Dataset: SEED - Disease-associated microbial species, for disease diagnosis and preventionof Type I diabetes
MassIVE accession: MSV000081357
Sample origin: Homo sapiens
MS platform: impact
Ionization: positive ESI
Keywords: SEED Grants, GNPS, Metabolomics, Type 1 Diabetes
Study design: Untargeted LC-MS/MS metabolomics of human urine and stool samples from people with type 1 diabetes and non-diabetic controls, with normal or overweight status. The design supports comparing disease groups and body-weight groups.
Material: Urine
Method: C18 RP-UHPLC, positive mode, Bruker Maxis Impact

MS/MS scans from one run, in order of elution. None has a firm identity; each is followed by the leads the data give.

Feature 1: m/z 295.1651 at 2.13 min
101.0601 97 C5H9O2+
109.0755 107 C6H9N2+
133.0763 257 C8H9N2+
151.0864 252 C8H11N2O+
179.0005 172
195.1132 995 C10H15N2O2+
197.0137 329
215.0228 380
258.9639 206
295.1656 999
ID: Likely formula C15H22N2O4 ([M+H]+, ion C15H23N2O4+). (p = 0.80)

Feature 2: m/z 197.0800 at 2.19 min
105.0344 108 C7H5O+
108.0204 108 C6H4O2+•
125.0014 80
149.0599 81 C9H9O2+
151.0397 999 C8H7O3+
152.0421 78
156.9708 154
174.9824 411
176.9806 160
194.9925 75
ID: Ion formula probably C10H13O4+. (p = 0.64).
Chance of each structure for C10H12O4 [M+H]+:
  Ethyl vanillate, CCOC(=O)c1ccc(O)c(OC)c1 (29%)
  other (71%)

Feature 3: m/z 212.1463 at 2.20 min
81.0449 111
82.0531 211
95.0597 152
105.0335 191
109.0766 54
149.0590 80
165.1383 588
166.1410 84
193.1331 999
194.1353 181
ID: Likely formula C11H18N2O2 ([M+H]+, ion C11H19N2O2+). The selected precursor is its M+1 isotope peak. (p = 0.74)

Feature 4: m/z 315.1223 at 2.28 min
102.0910 82
105.0336 380 C7H5O+
123.1164 36
149.0596 999 C9H9O2+
150.0628 71
177.1380 45
251.1388 102
295.1637 50
313.1733 81
313.2151 49
ID: [M+H]+ of C18H18O5; best candidate, uncertain: Diethylene glycol dibenzoate, O=C(OCCOCCOC(=O)c1ccccc1)c1ccccc1. Class: Benzene and substituted derivatives. (p = 0.63).
Chance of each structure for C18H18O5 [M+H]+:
  Diethylene glycol dibenzoate, O=C(OCCOCCOC(=O)c1ccccc1)c1ccccc1 (63%)
  other (37%)

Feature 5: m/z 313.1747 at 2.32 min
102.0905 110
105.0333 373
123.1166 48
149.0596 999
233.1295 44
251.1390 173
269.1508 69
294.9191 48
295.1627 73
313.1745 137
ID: Formula candidates: C15H25N2O5+ (score 0.84, explains 78%). If right, neutral C15H24N2O5, [M+H]+. Under C15H25N2O5+: fragments: 295.1627 C15H23N2O4+, 269.1508 C13H21N2O4+, 251.1390 C13H19N2O3+, 233.1295 C13H17N2O2+, 149.0596 C9H9O2+, 123.1166 C9H15+, 105.0333 C7H5O+, 102.0905 C5H12NO+. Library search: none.

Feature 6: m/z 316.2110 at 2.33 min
81.0700 40 C6H9+
84.0811 41 C5H10N+
102.0914 287 C5H12NO+
105.0333 385 C7H5O+
106.0387 31
115.0386 34
123.1158 112 C9H15+
149.0594 999 C9H9O2+
150.0632 96
316.2114 53 C16H30NO5+ precursor
ID: A weak lead: CAR 9:1;O, C16H29NO5, [M+H]+. This scan alone may not settle the call. (p = 0.55)

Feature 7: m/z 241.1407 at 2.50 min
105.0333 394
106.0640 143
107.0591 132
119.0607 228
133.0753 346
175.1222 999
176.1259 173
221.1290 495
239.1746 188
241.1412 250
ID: Small ions: 133.0753 C8H9N2+. No confident formula. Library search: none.

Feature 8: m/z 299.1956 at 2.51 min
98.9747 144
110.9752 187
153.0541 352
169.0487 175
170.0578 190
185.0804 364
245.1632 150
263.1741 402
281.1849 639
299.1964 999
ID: Losses from the precursor: H2O to 281.1849, 2 H2O to 263.1741, 3 H2O to 245.1632. Formula candidates: C15H27N2O4+ (score 0.85, explains 63%). If right, neutral C15H26N2O4, [M+H]+. Under C15H27N2O4+: fragment formulas: 281.1849 C15H25N2O3+, 263.1741 C15H23N2O2+, 245.1632 C15H21N2O+, 185.0804 C9H13O4+, 169.0487 C8H9O4+, 153.0541 C8H9O3+. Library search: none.
